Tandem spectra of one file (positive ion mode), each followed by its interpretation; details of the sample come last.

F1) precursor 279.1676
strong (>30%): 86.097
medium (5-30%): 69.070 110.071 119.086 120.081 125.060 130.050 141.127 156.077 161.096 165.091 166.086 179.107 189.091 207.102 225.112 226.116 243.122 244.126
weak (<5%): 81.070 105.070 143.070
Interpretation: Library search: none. Formula: undetermined. Fragments with one fitting formula: 130.050 C5H8NO3+, 86.097 C5H12N+, 69.070 C5H9+. Often a marker: 86.097 (leucine or isoleucine immonium); isomers are possible. Elutes at 2.2 min.

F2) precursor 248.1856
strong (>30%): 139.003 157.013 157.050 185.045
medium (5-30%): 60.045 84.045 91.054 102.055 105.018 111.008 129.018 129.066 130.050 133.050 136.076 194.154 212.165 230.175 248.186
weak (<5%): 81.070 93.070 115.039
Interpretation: Ion formula C12H26NO4+; adduct and structure open. This scan alone may not settle the call. Some main peaks are unassigned, so the spectrum may be mixed. Elutes at 2.2 min.

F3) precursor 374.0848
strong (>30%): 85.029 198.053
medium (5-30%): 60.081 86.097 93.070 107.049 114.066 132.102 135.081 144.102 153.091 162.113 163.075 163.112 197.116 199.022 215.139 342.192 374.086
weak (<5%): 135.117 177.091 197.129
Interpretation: Ion C16H17NNaO8+, likely [M+Na]+ of C16H17NO8; structure open. Another ion of the same compound would help confirm this. Elutes at 2.2 min.
Peak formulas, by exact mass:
- 374.086: C16H17NNaO8+ precursor
- 199.022: C6H8NaO6+
- 198.053: C10H9NNaO2+
- 177.091: C11H13O2+
- 163.112: C11H15O+
- 163.075: C10H11O2+
- 153.091: C9H13O2+
- 135.117: C10H15+
- 135.081: C9H11O+
- 107.049: C7H7O+
- 93.070: C7H9+
- 86.097: C5H12N+
- 85.029: C4H5O2+
- 60.081: C3H10N+

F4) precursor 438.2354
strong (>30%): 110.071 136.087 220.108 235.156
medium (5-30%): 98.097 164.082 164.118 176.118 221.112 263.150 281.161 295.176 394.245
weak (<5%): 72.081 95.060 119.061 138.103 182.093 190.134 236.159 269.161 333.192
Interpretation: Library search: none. Ranked ion formulas (unconfirmed): C20H32N5O6+ 0.17. Losses from the precursor: CO2 to 394.245, C8H13NO5 to 235.156. Fragments with one fitting formula: 136.087 C7H10N3+, 110.071 C5H8N3+, 98.097 C6H12N+. Often a marker: 110.071 (histidine immonium); isomers are possible. Elutes at 2.2 min.

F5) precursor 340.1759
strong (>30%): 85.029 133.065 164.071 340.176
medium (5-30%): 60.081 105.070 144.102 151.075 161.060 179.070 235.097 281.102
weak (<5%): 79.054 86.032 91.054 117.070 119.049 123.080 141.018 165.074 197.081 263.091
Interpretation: Tentatively the lipid CAR 10:4;O2 (C17H25NO6, [M+H]+). Elutes at 2.1 min.
Peak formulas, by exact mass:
- 340.176: C17H26NO6+ precursor
- 281.102: C14H17O6+ loss of C3H9N
- 235.097: C13H15O4+
- 197.081: C10H13O4+
- 179.070: C10H11O3+
- 164.071: C9H10NO2+
- 161.060: C10H9O2+
- 151.075: C9H11O2+
- 144.102: C7H14NO2+
- 141.018: C6H5O4+
- 133.065: C9H9O+
- 105.070: C8H9+
- 85.029: C4H5O2+
- 79.054: C6H7+
- 60.081: C3H10N+

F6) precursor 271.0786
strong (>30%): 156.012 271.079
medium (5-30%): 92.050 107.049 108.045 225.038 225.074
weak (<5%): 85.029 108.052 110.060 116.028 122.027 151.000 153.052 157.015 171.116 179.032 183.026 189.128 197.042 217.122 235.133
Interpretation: Ion formula C10H16NaO7+; adduct and structure open. Another ion of the same compound would help confirm this. Elutes at 2.2 min.

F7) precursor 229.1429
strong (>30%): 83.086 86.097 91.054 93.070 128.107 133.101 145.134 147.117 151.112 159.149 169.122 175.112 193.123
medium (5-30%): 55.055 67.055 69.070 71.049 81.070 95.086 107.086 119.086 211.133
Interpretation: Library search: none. Formula: undetermined. Losses from the precursor: 2 H2O to 193.123, 3 H2O to 175.112, C2H4O2 to 169.122, C6H10O4 to 83.086. Fragments with one fitting formula: 159.149 C8H19N2O+, 151.112 C10H15O+, 107.086 C8H11+, 95.086 C7H11+, 93.070 C7H9+, 86.097 C5H12N+, 83.086 C6H11+, 81.070 C6H9+, 71.049 C4H7O+, 69.070 C5H9+, 67.055 C5H7+, 55.055 C4H7+. Often a marker: 86.097 (leucine or isoleucine immonium); isomers are possible. Elutes at 2.2 min.

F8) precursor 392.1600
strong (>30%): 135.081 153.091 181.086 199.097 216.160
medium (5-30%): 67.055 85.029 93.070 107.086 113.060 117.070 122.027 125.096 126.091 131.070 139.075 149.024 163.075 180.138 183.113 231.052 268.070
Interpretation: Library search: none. Formula: undetermined. Fragments with one fitting formula: 131.070 C6H11O3+, 125.096 C8H13O+, 117.070 C9H9+, 107.086 C8H11+, 93.070 C7H9+, 85.029 C4H5O2+, 67.055 C5H7+. Elutes at 2.2 min.

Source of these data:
Source: Homo sapiens
Instrument: Q Exactive
Study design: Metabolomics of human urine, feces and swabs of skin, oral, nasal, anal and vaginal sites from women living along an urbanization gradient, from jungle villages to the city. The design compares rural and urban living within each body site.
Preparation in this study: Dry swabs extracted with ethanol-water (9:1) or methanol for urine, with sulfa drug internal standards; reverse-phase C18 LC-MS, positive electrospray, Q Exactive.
This injection: extract: methanol; method: C18 positive ESI, Q Exactive; material: urine; clinical group: healthy
Project: Amerindians UrbanizationGradient
